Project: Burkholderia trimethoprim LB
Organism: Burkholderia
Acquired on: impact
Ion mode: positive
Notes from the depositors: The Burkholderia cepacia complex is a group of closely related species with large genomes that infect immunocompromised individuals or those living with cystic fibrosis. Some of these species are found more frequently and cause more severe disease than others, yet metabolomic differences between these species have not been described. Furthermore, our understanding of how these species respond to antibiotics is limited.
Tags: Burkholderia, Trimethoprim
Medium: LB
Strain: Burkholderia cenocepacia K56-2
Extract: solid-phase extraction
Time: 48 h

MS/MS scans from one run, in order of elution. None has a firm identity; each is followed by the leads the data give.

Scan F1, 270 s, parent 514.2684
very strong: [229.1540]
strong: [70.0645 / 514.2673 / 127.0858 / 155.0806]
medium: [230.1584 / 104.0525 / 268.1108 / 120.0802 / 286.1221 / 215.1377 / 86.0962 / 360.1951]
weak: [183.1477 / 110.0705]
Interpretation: Fragments with one fitting formula: 120.0802 C8H10N+, 70.0645 C4H8N+. Commonly read as 70.0645 (proline immonium), though other structures fit. Formula: undetermined. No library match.

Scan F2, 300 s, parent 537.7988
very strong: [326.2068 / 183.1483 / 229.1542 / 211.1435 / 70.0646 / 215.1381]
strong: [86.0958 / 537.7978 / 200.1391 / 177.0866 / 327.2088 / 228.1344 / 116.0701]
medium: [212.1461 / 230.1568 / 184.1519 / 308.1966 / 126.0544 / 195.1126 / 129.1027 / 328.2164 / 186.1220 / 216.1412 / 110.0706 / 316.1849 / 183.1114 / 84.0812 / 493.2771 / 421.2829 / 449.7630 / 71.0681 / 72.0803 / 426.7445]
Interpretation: Fragments with one fitting formula: 116.0701 C5H10NO2+, 110.0706 C5H8N3+, 86.0958 C5H12N+, 84.0812 C5H10N+, 70.0646 C4H8N+. Commonly read as 86.0958 (leucine or isoleucine immonium), 70.0646 (proline immonium), though other structures fit. Formula: undetermined. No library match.

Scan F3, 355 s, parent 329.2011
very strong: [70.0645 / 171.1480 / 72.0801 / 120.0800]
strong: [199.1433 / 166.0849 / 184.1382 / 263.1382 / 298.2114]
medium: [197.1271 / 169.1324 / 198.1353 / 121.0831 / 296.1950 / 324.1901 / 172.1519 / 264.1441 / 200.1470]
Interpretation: Fragments with one fitting formula: 120.0800 C8H10N+, 72.0801 C4H10N+, 70.0645 C4H8N+. Commonly read as 120.0800 (phenylalanine immonium), 70.0645 (proline immonium), though other structures fit. Formula: undetermined. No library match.

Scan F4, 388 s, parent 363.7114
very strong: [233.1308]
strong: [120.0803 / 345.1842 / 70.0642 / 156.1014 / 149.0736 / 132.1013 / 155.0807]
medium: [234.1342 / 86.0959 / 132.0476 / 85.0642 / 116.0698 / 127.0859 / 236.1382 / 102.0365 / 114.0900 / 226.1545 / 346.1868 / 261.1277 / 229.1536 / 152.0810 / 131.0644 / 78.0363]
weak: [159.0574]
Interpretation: Fragments with one fitting formula: 156.1014 C8H14NO2+, 120.0803 C8H10N+, 116.0698 C5H10NO2+, 86.0959 C5H12N+, 70.0642 C4H8N+. Commonly read as 120.0803 (phenylalanine immonium), 70.0642 (proline immonium), though other structures fit. Formula: undetermined. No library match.

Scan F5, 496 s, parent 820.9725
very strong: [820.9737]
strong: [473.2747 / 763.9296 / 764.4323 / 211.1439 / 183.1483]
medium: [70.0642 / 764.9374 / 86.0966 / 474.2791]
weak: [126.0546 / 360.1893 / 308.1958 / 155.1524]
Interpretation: Fragments with one fitting formula: 126.0546 C6H8NO2+, 86.0966 C5H12N+, 70.0642 C4H8N+. Commonly read as 86.0966 (leucine or isoleucine immonium), 70.0642 (proline immonium), though other structures fit. Formula: undetermined. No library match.

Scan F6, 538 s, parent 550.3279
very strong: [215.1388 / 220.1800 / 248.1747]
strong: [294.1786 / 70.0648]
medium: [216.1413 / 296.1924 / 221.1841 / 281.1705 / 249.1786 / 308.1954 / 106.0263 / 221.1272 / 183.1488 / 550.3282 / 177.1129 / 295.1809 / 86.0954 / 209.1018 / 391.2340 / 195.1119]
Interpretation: Fragments with one fitting formula: 86.0954 C5H12N+, 70.0648 C4H8N+. Commonly read as 70.0648 (proline immonium), though other structures fit. Formula: undetermined. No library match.

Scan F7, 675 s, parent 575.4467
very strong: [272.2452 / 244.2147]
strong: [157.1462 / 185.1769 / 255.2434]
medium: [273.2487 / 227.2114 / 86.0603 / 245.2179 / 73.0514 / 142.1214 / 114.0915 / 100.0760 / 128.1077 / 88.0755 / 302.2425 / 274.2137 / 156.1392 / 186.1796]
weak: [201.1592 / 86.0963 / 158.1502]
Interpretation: Fragments with one fitting formula: 114.0915 C6H12NO+, 100.0760 C5H10NO+, 86.0603 C4H8NO+. Formula: undetermined. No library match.

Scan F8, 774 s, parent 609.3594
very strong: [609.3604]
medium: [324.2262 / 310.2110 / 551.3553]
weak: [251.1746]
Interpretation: C31H54NaO10+; most likely C31H54O10 as [M+Na]+. No structure assigned. A better scan would help confirm this.
Chance of each structure for C31H54O10 [M+Na]+: CCCCCCCCCc1ccc(OCCOCCOCCOCCOCCOCCOCCOCC(=O)O)cc1 (0.19) | CCC(C)CCC(CC)c1ccc(OCCOCCOCCOCCOCCOCCOCCOCC(=O)O)cc1 (0.04) | CCC(C)(C)CC(C)(C)c1ccc(OCCOCCOCCOCCOCCOCCOCCOCC(=O)O)cc1 (in silico) (0.03) | none of these (0.74)

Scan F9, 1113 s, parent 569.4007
very strong: [296.1931]
strong: [223.1411 [C10H20N2NaO2+] / 179.1277 / 108.0414 [C4H7NNaO+] / 211.1181 [C9H15N4O2+]]
medium: [266.1955 / 297.1972 / 95.0332 / 150.0886 [C7H13NNaO+]]
Interpretation: Ion formula probably C26H54N6NaO6+.

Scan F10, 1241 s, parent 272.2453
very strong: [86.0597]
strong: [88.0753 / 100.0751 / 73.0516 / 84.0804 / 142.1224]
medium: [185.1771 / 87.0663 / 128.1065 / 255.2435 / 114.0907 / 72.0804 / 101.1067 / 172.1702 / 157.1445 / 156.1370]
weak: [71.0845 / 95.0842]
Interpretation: Fragments with one fitting formula: 72.0804 C4H10N+. Formula: undetermined. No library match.
